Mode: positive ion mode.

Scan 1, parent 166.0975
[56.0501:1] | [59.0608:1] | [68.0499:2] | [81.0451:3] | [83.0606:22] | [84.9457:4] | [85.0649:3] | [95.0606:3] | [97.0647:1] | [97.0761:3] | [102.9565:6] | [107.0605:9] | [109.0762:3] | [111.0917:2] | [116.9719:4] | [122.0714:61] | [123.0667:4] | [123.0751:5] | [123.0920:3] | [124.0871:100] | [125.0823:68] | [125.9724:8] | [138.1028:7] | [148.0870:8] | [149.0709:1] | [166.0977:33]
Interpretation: Ion C8H12N3O+, likely [M+H]+ of C8H11N3O; structure open. Elutes at 6.6 min.
Structure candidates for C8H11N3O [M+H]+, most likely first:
- N-[(2-methylpyrimidin-4-yl)methyl]acetamide, CC(=O)NCc1ccnc(C)n1 (0.05)
- CC(=O)Cc1cnc(C)nc1N (in silico) (0.05)
- Cc1ncc(CCC=O)c(N)n1 (in silico) (0.03)
- other (0.87)
Peak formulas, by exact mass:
- 166.0977: C8H12N3O+ precursor
- 148.0870: C8H10N3+ (loss of H2O)
- 138.1028: C7H12N3+ (loss of CO)
- 124.0871: C6H10N3+ (loss of C2H2O)
- 122.0714: C6H8N3+ (loss of C2H4O)
- 107.0605: C6H7N2+ (loss of C2H5NO)
- 83.0606: C4H7N2+ (loss of C4H5NO)

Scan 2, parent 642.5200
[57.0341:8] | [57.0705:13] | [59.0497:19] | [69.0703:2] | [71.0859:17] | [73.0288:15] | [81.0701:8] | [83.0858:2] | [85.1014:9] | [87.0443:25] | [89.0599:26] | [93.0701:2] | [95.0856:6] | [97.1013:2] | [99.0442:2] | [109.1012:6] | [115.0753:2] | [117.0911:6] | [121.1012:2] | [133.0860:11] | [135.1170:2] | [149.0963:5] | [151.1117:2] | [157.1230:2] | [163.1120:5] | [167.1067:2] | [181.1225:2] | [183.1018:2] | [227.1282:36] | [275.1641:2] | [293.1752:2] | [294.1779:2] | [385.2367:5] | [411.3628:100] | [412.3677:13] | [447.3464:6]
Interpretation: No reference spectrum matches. Formula: undetermined. Low-mass fragments fit 163.1120 C11H15O+, 133.0860 C6H13O3+, 117.0911 C6H13O2+, 109.1012 C8H13+, 95.0856 C7H11+, 89.0599 C4H9O2+, 87.0443 C4H7O2+, 85.1014 C6H13+, 81.0701 C6H9+, 73.0288 C3H5O2+, 71.0859 C5H11+, 59.0497 C3H7O+, 57.0705 C4H9+, 57.0341 C3H5O+. Often a marker: 89.0599 (polyethylene glycol unit); isomers are possible. Elutes at 6.7 min.

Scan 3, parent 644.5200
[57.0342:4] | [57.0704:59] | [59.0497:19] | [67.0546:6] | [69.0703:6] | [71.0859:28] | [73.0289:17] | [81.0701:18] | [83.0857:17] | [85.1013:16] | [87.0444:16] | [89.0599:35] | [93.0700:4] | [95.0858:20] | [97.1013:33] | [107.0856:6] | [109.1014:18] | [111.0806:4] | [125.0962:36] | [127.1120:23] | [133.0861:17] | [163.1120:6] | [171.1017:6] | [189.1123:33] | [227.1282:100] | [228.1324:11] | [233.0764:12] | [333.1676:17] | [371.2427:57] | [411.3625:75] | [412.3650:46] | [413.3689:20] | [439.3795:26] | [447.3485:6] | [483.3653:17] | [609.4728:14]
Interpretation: Tentatively CCCCCCCCCCC(=O)OC(CCCCCCCCCC)CCCCCCCC(=O)NCC(=O)NC(CO)C(=O)O or a related isomer (C35H66N2O7, [M+NH4]+). Likely class: Carboxylic acids and derivatives. This scan alone may not settle the call. Elutes at 6.7 min.
Peak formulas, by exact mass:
- 483.3653: C26H49N3O5+•
- 439.3795: C27H51O4+
- 371.2427: C20H35O6+
- 333.1676: C14H25N2O7+
- 233.0764: C8H13N2O6+
- 227.1282: C12H19O4+
- 189.1123: C9H17O4+
- 171.1017: C9H15O3+
- 163.1120: C11H15O+
- 127.1120: C8H15O+
- 125.0962: C8H13O+
- 109.1014: C8H13+
- 107.0856: C8H11+
- 97.1013: C7H13+
- 95.0858: C7H11+
- 93.0700: C7H9+
- 87.0444: C4H7O2+
- 85.1013: C6H13+
- 83.0857: C6H11+
- 81.0701: C6H9+
- 73.0289: C3H5O2+
- 71.0859: C5H11+
- 69.0703: C5H9+
- 67.0546: C5H7+
- 59.0497: C3H7O+
- 57.0704: C4H9+
- 57.0342: C3H5O+

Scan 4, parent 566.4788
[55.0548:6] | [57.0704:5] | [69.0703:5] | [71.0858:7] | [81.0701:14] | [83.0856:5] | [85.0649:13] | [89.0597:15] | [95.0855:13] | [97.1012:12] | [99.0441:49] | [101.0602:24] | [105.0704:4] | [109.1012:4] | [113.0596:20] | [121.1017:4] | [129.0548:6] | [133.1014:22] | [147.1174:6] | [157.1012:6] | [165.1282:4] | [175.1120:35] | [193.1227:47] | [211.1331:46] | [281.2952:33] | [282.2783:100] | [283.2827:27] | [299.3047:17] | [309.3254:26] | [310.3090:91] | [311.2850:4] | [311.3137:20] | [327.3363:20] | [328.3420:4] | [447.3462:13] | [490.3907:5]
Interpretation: Tentative composition C34H64NO5+. This spectrum alone may not be enough to confirm it. Elutes at 6.6 min.
Peak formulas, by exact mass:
- 282.2783: C18H36NO+
- 211.1331: C12H19O3+
- 193.1227: C12H17O2+
- 175.1120: C12H15O+
- 165.1282: C11H17O+
- 157.1012: C12H13+
- 147.1174: C11H15+
- 133.1014: C10H13+
- 129.0548: C6H9O3+
- 113.0596: C6H9O2+
- 109.1012: C8H13+
- 105.0704: C8H9+
- 101.0602: C5H9O2+
- 99.0441: C5H7O2+
- 97.1012: C7H13+
- 95.0855: C7H11+
- 85.0649: C5H9O+
- 83.0856: C6H11+
- 81.0701: C6H9+
- 71.0858: C5H11+
- 69.0703: C5H9+
- 57.0704: C4H9+
- 55.0548: C4H7+

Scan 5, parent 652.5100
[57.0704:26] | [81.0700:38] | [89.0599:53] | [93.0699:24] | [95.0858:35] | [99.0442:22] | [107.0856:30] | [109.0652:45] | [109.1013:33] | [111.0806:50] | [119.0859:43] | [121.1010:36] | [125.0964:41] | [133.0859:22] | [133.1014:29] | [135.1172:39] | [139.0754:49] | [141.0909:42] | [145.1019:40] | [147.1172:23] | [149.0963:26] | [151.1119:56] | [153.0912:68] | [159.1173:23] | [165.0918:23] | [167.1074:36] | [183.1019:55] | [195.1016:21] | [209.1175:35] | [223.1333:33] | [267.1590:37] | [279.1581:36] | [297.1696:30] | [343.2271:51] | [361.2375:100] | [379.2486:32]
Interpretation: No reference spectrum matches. Formula: undetermined. Low-mass fragments fit 167.1074 C10H15O2+, 165.0918 C10H13O2+, 159.1173 C12H15+, 151.1119 C10H15O+, 149.0963 C10H13O+, 147.1172 C11H15+, 145.1019 C11H13+, 135.1172 C10H15+, 133.1014 C10H13+, 125.0964 C8H13O+, 119.0859 C9H11+, 111.0806 C7H11O+, 109.1013 C8H13+, 109.0652 C7H9O+, 107.0856 C8H11+, 99.0442 C5H7O2+, 95.0858 C7H11+, 93.0699 C7H9+, 89.0599 C4H9O2+, 81.0700 C6H9+, 57.0704 C4H9+. Often a marker: 89.0599 (polyethylene glycol unit); isomers are possible. Elutes at 6.7 min.

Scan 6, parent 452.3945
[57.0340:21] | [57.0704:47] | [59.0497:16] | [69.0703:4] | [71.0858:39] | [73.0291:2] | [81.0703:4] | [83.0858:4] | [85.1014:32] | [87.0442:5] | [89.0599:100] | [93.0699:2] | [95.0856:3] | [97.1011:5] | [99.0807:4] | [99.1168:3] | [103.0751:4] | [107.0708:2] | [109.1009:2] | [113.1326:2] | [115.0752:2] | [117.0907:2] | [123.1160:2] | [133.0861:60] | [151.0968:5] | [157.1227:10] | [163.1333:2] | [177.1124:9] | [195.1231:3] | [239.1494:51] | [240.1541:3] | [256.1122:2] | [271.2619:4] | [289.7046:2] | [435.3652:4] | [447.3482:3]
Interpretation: Tentatively CCCCCCCCCCCCCCOCCOCCOCCOCCOCCO or a related isomer (C24H50O6, [M+NH4]+). Elutes at 6.6 min.
Structure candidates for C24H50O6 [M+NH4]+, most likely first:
- CCCCCCCCCCCCCCOCCOCCOCCOCCOCCO (0.53)
- other (0.47)
Peak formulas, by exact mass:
- 239.1494: C10H23O6+
- 157.1227: C9H17O2+
- 151.0968: C6H15O4+
- 103.0751: C5H11O2+
- 99.0807: C6H11O+
- 97.1011: C7H13+
- 87.0442: C4H7O2+
- 85.1014: C6H13+
- 83.0858: C6H11+
- 81.0703: C6H9+
- 71.0858: C5H11+
- 59.0497: C3H7O+
- 57.0704: C4H9+
- 57.0340: C3H5O+

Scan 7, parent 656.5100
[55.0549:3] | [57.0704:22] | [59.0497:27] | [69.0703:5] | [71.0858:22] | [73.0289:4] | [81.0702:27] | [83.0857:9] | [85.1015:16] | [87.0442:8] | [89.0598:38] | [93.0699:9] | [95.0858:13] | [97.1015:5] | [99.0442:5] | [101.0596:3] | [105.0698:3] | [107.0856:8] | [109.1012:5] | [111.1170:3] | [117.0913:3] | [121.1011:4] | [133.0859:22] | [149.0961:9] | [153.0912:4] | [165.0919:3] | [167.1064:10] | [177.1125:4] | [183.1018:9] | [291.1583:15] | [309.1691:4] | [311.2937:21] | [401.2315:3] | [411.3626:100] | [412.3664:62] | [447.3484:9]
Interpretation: The ion is C37H70NO8+. Likely class: Fatty Acyls. This scan alone may not settle the call. Elutes at 6.6 min.
Peak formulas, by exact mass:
- 311.2937: C20H39O2+
- 291.1583: C17H23O4+
- 183.1018: C10H15O3+
- 167.1064: C10H15O2+
- 149.0961: C10H13O+
- 109.1012: C8H13+
- 107.0856: C8H11+
- 99.0442: C5H7O2+
- 97.1015: C7H13+
- 95.0858: C7H11+
- 93.0699: C7H9+
- 87.0442: C4H7O2+
- 85.1015: C6H13+
- 83.0857: C6H11+
- 81.0702: C6H9+
- 71.0858: C5H11+
- 69.0703: C5H9+
- 59.0497: C3H7O+
- 57.0704: C4H9+

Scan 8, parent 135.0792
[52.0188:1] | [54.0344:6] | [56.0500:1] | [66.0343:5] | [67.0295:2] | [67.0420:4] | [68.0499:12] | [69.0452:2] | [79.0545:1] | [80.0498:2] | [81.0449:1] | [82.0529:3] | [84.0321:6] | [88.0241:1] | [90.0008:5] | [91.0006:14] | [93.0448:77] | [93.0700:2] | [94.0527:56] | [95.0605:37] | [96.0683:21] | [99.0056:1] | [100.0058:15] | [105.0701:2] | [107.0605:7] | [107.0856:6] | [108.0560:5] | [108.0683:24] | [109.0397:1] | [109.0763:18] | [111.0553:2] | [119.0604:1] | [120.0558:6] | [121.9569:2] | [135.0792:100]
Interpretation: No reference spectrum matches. Formula: undetermined. Losses from the precursor: HCN to 108.0683. Low-mass fragments fit 120.0558 C6H6N3+, 107.0856 C8H11+, 107.0605 C6H7N2+, 95.0605 C5H7N2+, 93.0448 C5H5N2+, 68.0499 C4H6N+, 66.0343 C4H4N+. Elutes at 6.5 min.

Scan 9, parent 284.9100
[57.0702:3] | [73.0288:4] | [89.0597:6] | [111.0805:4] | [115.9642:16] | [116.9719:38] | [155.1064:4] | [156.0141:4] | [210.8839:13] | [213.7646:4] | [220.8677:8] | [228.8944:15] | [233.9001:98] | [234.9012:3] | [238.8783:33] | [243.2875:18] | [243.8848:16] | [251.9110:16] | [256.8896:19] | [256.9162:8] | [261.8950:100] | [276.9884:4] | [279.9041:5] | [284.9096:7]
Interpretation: Reads as inorganic or metal-containing ion. Elutes at 6.6 min.

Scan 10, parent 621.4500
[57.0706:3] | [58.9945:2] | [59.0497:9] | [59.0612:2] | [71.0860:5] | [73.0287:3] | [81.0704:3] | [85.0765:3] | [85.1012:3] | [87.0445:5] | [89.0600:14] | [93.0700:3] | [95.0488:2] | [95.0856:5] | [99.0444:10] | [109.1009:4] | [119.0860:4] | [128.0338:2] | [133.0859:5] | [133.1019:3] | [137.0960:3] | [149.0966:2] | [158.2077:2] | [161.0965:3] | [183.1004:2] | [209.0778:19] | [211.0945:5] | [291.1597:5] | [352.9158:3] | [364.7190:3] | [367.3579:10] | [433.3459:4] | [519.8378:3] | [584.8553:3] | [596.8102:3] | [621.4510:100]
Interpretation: Tentative composition C38H62NaO5+. This ion alone may not settle the call. Elutes at 6.7 min.
Peak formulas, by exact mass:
- 621.4510: C38H62NaO5+ precursor
- 367.3579: C24H47O2+
- 291.1597: C17H23O4+
- 211.0945: C9H16NaO4+
- 209.0778: C9H14NaO4+
- 161.0965: C11H13O+
- 149.0966: C10H13O+
- 137.0960: C9H13O+
- 133.1019: C10H13+
- 119.0860: C9H11+
- 109.1009: C8H13+
- 99.0444: C5H7O2+
- 95.0856: C7H11+
- 95.0488: C6H7O+
- 93.0700: C7H9+
- 87.0445: C4H7O2+
- 85.1012: C6H13+
- 81.0704: C6H9+
- 73.0287: C3H5O2+
- 71.0860: C5H11+
- 59.0497: C3H7O+
- 57.0706: C4H9+

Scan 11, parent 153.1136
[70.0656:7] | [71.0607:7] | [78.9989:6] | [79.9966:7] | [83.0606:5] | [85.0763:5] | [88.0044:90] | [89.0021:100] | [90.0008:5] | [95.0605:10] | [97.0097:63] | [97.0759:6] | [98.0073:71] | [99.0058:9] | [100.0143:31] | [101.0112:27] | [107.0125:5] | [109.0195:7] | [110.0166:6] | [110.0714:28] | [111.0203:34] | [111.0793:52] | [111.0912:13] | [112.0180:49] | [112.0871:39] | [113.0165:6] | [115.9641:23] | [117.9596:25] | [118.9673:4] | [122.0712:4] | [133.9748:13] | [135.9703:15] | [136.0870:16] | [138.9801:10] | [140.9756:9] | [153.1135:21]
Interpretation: Tentative composition C7H13N4+. Much of the strong signal is not assigned to this ion. Elutes at 6.6 min.

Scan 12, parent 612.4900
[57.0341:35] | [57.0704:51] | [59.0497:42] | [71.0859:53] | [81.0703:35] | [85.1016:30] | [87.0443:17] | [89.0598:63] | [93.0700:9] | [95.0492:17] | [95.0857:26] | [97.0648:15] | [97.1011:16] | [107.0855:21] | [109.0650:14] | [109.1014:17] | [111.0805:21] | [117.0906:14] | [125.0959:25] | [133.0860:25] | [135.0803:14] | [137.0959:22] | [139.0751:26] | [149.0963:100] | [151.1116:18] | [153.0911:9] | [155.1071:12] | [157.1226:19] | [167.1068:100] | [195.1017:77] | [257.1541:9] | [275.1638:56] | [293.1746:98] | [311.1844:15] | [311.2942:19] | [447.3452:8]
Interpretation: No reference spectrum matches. Formula: undetermined. Low-mass fragments fit 157.1226 C9H17O2+, 155.1071 C9H15O2+, 149.0963 C10H13O+, 133.0860 C6H13O3+, 111.0805 C7H11O+, 109.1014 C8H13+, 109.0650 C7H9O+, 107.0855 C8H11+, 97.1011 C7H13+, 97.0648 C6H9O+, 95.0857 C7H11+, 95.0492 C6H7O+, 93.0700 C7H9+, 89.0598 C4H9O2+, 87.0443 C4H7O2+, 85.1016 C6H13+, 81.0703 C6H9+, 71.0859 C5H11+, 59.0497 C3H7O+, 57.0704 C4H9+, 57.0341 C3H5O+. Often a marker: 133.0860 (polyethylene glycol unit), 89.0598 (polyethylene glycol unit); isomers are possible. Elutes at 6.6 min.

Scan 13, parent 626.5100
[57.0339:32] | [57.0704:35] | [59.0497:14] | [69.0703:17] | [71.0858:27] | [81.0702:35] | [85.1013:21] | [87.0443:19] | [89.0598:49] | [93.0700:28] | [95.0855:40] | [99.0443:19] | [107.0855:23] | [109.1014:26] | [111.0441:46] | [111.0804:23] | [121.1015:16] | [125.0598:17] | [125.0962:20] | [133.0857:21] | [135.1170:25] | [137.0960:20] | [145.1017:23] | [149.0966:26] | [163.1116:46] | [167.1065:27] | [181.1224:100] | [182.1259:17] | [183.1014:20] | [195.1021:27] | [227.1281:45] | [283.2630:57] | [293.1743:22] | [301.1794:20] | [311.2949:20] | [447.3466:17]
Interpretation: Tentative composition C38H69NNaO4+. This ion alone may not settle the call. Elutes at 6.6 min.
Peak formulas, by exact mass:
- 311.2949: C20H39O2+
- 301.1794: C19H25O3+
- 293.1743: C17H25O4+
- 283.2630: C18H35O2+
- 227.1281: C12H19O4+
- 195.1021: C11H15O3+
- 183.1014: C10H15O3+
- 181.1224: C11H17O2+
- 167.1065: C10H15O2+
- 163.1116: C11H15O+
- 149.0966: C10H13O+
- 145.1017: C11H13+
- 137.0960: C9H13O+
- 135.1170: C10H15+
- 125.0962: C8H13O+
- 125.0598: C7H9O2+
- 111.0804: C7H11O+
- 111.0441: C6H7O2+
- 109.1014: C8H13+
- 107.0855: C8H11+
- 99.0443: C5H7O2+
- 95.0855: C7H11+
- 93.0700: C7H9+
- 87.0443: C4H7O2+
- 85.1013: C6H13+
- 81.0702: C6H9+
- 71.0858: C5H11+
- 69.0703: C5H9+
- 59.0497: C3H7O+
- 57.0704: C4H9+
- 57.0339: C3H5O+

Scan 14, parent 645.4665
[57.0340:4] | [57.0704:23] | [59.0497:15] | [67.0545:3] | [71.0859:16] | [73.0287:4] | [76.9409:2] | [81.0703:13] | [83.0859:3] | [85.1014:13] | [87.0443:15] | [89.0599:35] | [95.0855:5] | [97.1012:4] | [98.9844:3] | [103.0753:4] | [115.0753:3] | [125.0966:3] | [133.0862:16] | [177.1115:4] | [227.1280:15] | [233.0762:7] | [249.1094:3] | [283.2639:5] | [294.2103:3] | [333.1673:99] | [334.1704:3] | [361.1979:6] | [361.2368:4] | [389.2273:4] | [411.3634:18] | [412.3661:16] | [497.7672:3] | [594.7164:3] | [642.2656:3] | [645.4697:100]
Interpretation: Tentative composition C37H66NaO7+. This scan alone may not settle the call. Elutes at 6.7 min.
Peak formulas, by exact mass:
- 645.4697: C37H66NaO7+ precursor
- 411.3634: C29H47O+
- 361.1979: C19H30NaO5+
- 333.1673: C17H26NaO5+
- 283.2639: C18H35O2+
- 227.1280: C12H19O4+
- 97.1012: C7H13+
- 95.0855: C7H11+
- 87.0443: C4H7O2+
- 85.1014: C6H13+
- 81.0703: C6H9+
- 73.0287: C3H5O2+
- 71.0859: C5H11+
- 59.0497: C3H7O+
- 57.0704: C4H9+

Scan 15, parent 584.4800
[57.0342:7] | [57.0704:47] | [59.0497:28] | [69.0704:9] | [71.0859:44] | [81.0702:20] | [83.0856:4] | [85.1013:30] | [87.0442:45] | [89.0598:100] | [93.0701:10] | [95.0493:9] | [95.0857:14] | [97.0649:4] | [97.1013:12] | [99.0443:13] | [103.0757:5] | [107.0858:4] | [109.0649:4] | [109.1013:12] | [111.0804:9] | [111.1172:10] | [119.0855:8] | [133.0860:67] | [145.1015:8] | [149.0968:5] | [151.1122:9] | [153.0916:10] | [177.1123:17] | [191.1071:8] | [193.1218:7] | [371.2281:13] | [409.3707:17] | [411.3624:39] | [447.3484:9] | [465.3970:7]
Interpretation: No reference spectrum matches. Formula: undetermined. Low-mass fragments fit 153.0916 C9H13O2+, 151.1122 C10H15O+, 145.1015 C11H13+, 133.0860 C6H13O3+, 119.0855 C9H11+, 111.1172 C8H15+, 109.1013 C8H13+, 99.0443 C5H7O2+, 97.1013 C7H13+, 95.0857 C7H11+, 95.0493 C6H7O+, 93.0701 C7H9+, 89.0598 C4H9O2+, 87.0442 C4H7O2+, 85.1013 C6H13+, 81.0702 C6H9+, 71.0859 C5H11+, 69.0704 C5H9+, 59.0497 C3H7O+, 57.0704 C4H9+, 57.0342 C3H5O+. Often a marker: 133.0860 (polyethylene glycol unit), 89.0598 (polyethylene glycol unit); isomers are possible. Elutes at 6.5 min.

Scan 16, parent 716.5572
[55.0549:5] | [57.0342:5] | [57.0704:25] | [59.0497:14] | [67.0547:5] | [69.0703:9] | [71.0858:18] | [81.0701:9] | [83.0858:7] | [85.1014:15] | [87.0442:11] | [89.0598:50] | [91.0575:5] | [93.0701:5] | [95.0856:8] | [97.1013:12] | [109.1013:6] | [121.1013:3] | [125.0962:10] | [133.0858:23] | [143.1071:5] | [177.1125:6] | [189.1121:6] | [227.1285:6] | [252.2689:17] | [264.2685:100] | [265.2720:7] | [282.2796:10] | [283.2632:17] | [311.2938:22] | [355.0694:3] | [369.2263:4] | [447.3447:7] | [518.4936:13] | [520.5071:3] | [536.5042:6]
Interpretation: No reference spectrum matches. Formula: undetermined. Low-mass fragments fit 143.1071 C8H15O2+, 125.0962 C8H13O+, 109.1013 C8H13+, 97.1013 C7H13+, 95.0856 C7H11+, 93.0701 C7H9+, 89.0598 C4H9O2+, 87.0442 C4H7O2+, 85.1014 C6H13+, 83.0858 C6H11+, 81.0701 C6H9+, 71.0858 C5H11+, 69.0703 C5H9+, 67.0547 C5H7+, 59.0497 C3H7O+, 57.0704 C4H9+, 55.0549 C4H7+. Often a marker: 89.0598 (polyethylene glycol unit); isomers are possible. Elutes at 6.6 min.

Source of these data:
Species: Homo sapiens
Mass spectrometer: Q Exactive
Study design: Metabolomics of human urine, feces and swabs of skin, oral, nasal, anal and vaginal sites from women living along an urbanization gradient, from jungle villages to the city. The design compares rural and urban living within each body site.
Sample metadata: method: C18 positive ESI, Q Exactive; clinical group: healthy; material: vagina; extract: ethanol-water (9:1)
Dataset: Amerindians UrbanizationGradient
